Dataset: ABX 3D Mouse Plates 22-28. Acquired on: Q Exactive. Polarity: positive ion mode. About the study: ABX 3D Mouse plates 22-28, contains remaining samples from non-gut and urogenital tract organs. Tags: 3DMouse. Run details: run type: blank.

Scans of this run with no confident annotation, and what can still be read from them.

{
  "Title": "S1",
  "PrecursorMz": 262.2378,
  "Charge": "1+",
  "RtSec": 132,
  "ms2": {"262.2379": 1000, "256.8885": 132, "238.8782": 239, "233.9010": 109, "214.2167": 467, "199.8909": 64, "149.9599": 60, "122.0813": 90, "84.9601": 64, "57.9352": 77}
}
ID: Tentative composition C14H32NO3+. A better scan would help confirm this.

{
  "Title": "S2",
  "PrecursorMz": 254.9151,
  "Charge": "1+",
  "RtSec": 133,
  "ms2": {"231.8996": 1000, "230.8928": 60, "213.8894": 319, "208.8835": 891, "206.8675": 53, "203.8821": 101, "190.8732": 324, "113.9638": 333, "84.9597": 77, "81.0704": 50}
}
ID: Reads as inorganic or metal-containing ion. Estimated probability 0.80.

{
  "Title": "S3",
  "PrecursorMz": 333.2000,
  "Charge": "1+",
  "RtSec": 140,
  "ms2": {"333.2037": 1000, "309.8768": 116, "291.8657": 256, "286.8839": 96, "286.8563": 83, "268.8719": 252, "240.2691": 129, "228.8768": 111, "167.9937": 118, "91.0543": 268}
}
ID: No formula scored well. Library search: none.
